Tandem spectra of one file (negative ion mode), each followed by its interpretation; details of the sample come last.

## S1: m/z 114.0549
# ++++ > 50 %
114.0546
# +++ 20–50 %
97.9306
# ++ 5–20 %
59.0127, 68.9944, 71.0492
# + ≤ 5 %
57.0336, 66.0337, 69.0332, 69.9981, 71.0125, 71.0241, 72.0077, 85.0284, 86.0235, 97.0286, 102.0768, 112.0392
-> Mass differences fit HNCO to 71.0492. Fragments: 85.0284 C4H5O2-, 71.0492 C4H7O-, 66.0337 C4H4N-, 59.0127 C2H3O2-. Ion C5H8NO2-, likely [M-H]- of C5H9NO2; structure open.

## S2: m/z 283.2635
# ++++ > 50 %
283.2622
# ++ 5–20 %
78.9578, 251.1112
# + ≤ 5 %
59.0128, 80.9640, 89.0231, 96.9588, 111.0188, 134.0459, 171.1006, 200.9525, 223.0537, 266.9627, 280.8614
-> Ion C18H35O2-, likely [M-H]- of C18H36O2; structure open.

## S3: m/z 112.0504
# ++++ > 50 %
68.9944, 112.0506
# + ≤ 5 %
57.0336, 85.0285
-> Best ion formula, uncertain: C4H6N3O-.

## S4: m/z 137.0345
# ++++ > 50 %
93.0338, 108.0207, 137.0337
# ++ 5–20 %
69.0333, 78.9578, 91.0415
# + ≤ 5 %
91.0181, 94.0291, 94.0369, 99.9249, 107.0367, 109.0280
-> Ion C6H5N2O2-, likely [M-H]- of C6H6N2O2; structure open.

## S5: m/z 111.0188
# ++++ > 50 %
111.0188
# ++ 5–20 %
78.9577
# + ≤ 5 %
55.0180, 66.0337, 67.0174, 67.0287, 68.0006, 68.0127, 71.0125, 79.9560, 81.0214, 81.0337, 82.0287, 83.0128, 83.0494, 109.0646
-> Mass differences fit CO2 to 67.0287. Assigned ions: 71.0125 C3H3O2-, 68.0127 C3H2NO-, 67.0287 C3H3N2-, 55.0180 C3H3O-. Ion C4H3N2O2-, likely [M-H]- of C4H4N2O2; structure open.

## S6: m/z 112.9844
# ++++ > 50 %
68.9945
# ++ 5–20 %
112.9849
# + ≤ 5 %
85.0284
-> Mass differences fit CO2 to 68.9945. [M-H]- of C2HF3O2, probably Trifluoroacetic acid, O=C(O)C(F)(F)F. Class: Carboxylic acids and derivatives. (p = 0.82).
Candidates for C2HF3O2 [M-H]-, with the chance of each: Trifluoroacetic acid, O=C(O)C(F)(F)F: 82%; not listed: 18%

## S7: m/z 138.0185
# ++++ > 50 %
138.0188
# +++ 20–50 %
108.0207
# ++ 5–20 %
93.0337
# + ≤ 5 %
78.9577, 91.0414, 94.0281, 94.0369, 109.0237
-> Ion formula C6H4NO3-; adduct and structure open. A better scan would help confirm this.

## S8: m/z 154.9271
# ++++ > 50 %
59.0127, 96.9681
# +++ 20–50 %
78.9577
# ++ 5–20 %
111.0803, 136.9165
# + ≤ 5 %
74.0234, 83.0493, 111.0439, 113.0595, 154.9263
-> Mass differences fit H2O to 136.9165. Formula: undetermined. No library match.

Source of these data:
Organism listed for the study: Rattus norvegicus
Mass spectrometer: Thermo Q Exactive HF-X Orbitrap
Sample metadata: method: negative ion mode, reversed phase HSS T3; material: Rat H9C2 cell line; chromatography: Reversed phase; ACQUITY UPLC HSS T3 (100 x 2.1mm,1.8um)
Title: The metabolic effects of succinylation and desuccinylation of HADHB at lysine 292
